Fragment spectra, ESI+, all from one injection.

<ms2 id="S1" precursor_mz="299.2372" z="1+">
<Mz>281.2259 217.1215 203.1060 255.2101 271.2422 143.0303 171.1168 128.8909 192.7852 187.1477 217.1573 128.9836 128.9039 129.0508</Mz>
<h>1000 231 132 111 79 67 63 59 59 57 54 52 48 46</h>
<annotation>"C21H29+ (H2O lost)" "" "" "C19H27+ (C2H4O lost)" "C20H31+ (CO lost)" "" "C13H15+" "" "" "C14H19+" "C15H21O+ (C6H10 lost)" "" "" ""</annotation>
</ms2>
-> Ion formula probably C21H31O+. Estimated probability 0.73. Retention 8.9 min.

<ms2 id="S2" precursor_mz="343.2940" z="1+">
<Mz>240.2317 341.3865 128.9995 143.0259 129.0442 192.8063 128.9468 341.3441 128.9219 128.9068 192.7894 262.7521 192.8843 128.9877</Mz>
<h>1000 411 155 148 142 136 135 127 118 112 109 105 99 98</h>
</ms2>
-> Ion formula probably C19H39N2O3+. A better scan would help confirm this. Much of the strong signal is not assigned to this ion. Retention 9.2 min.

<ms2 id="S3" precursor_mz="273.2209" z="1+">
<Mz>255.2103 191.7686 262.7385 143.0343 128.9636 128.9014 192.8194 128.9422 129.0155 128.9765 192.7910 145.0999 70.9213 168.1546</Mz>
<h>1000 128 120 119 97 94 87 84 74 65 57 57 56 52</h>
<annotation>"C19H27+ (H2O lost)" "" "" "" "" "" "" "" "" "" "" "C11H13+" "" ""</annotation>
</ms2>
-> Composition C19H29O+; not identified further. Estimated probability 0.95. Retention 9.3 min.
Chance of each structure: Dihydrotestosterone, CC12CCC3C(CCC4CC(=O)CCC43C)C1CCC2O as [M+H-H2O]+: 0.22; CC12CCC3C(CC=C4CCCCC43C)C1CCC2=O as [M+H]+: 0.03; other: 0.75

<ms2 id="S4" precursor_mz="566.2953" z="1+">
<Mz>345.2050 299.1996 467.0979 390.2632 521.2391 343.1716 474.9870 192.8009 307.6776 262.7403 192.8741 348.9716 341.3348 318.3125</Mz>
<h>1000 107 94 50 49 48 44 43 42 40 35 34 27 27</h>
<annotation>"C21H29O4+" "C20H27O2+" "" "C23H36NO4+" "" "" "" "" "" "" "" "" "" ""</annotation>
</ms2>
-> Ion formula probably C29H44NO10+. Estimated probability 0.60. Retention 9.3 min.

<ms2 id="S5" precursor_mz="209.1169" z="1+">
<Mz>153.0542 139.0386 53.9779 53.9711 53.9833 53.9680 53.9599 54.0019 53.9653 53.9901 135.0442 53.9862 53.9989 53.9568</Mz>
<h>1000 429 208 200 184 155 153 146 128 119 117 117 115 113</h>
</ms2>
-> Composition C12H17O3+; not identified further. Much of the strong signal is not assigned to this ion. Retention 9.6 min.

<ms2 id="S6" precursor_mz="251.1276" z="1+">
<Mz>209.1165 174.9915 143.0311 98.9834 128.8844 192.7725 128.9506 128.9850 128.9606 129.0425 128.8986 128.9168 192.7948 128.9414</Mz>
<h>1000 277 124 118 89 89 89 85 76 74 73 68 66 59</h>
<annotation>"C12H17O3+ (C2H2O lost)" "" "" "" "" "" "" "" "" "" "" "" "" ""</annotation>
</ms2>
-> Ion formula probably C14H19O4+. Estimated probability 0.84. Retention 9.6 min.

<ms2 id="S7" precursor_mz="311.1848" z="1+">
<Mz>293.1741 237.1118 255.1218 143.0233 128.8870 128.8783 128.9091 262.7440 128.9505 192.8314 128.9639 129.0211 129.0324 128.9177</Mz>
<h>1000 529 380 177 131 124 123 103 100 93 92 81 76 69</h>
<annotation>"C17H25O4+ (H2O lost)" "C13H17O4+ (C4H10O lost)" "C13H19O5+ (C4H8 lost)" "" "" "" "" "" "" "" "" "" "C9H5O+" ""</annotation>
</ms2>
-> Ion C17H27O5+, likely [M+H]+ of C17H26O5; structure open. A better scan would help confirm this. Estimated probability 0.73. Retention 9.7 min.

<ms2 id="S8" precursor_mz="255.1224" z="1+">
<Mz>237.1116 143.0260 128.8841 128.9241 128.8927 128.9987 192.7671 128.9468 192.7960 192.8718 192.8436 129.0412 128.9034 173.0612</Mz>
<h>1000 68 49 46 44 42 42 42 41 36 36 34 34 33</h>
<annotation>"C13H17O4+ (H2O lost)" "" "" "" "" "" "" "" "" "" "" "" "" ""</annotation>
</ms2>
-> Ion formula probably C13H19O5+. This ion alone may not settle the call. Estimated probability 0.84. Retention 9.7 min.

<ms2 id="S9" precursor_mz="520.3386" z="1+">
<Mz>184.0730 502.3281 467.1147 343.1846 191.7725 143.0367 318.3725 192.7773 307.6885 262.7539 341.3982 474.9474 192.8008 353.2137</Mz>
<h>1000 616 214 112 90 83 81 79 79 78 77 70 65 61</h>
<annotation>"C5H15NO4P+" "C26H49NO6P+ (H2O lost)" "" "" "" "" "" "" "" "" "" "" "" ""</annotation>
</ms2>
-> Ion C26H51NO7P+, likely [M+H]+ of C26H50NO7P; structure open. Likely class: Glycerophospholipids. Estimated probability 0.87. Retention 10.1 min.

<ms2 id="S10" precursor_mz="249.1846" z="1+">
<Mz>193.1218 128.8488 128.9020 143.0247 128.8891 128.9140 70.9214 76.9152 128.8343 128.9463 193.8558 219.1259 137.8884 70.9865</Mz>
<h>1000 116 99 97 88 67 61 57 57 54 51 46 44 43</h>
<annotation>"C12H17O2+ (C4H8 lost)" "" "" "" "" "" "" "" "" "" "" "" "" ""</annotation>
</ms2>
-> Ion C16H25O2+, likely [M+H]+ of C16H24O2; structure open. Estimated probability 0.72. Retention 10.7 min.

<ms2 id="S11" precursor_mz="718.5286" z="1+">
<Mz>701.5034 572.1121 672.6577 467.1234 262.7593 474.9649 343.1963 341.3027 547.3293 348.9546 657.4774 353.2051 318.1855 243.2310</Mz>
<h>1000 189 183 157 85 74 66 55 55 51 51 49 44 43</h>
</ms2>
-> Formula candidates: C48H68N3O2+ (score 0.55, explains 36%). If C48H68N3O2+: fragments: 701.5034 C48H65N2O2+, 657.4774 C46H61N2O+, 547.3293 C37H43N2O2+, 318.1855 C22H24NO+, 243.2310 C15H31O2+. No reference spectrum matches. Retention 11.0 min.

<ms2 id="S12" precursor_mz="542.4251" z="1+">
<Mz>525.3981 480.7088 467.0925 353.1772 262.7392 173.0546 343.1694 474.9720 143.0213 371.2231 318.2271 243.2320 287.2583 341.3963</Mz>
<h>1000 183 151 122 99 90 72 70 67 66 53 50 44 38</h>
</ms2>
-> Neutral losses: NH3 to 525.3981. No confident formula. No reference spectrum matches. Retention 11.2 min.

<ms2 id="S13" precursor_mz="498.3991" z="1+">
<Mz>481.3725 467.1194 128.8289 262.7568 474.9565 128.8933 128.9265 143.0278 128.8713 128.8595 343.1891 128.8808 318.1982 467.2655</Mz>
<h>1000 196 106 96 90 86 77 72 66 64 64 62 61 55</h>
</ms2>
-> Neutral losses: NH3 to 481.3725. No confident formula. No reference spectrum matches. Retention 11.2 min.

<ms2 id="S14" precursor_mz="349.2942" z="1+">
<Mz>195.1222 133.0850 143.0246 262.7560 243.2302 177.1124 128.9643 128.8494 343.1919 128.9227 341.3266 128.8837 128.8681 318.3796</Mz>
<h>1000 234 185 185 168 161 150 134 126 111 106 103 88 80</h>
<annotation>"C8H19O5+" "" "" "" "" "" "" "" "" "" "" "" "" ""</annotation>
</ms2>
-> Tentatively 2-[2-[2-(2-undecoxyethoxy)ethoxy]ethoxy]ethanol, CCCCCCCCCCCOCCOCCOCCOCCO or a related isomer (C19H40O5, [M+H]+). Likely class: Organooxygen compounds. Estimated probability 0.51. Retention 11.3 min.
Chance of each structure for C19H40O5 [M+H]+: 2-[2-[2-(2-undecoxyethoxy)ethoxy]ethoxy]ethanol, CCCCCCCCCCCOCCOCCOCCOCCO: 0.37; 2-[2-[2-(2-undecan-5-yloxyethoxy)ethoxy]ethoxy]ethanol, CCCCCCC(CCCC)OCCOCCOCCOCCO: 0.03; other: 0.60

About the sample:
Organism: Homo sapiens
MS platform: LTQ Orbitrap
Material: urine
Treatment: blueberry (Vaccinium corymbosum) supplement
Method: positive ionization, DDA, LTQ Orbitrap
Time: 360 min
Title: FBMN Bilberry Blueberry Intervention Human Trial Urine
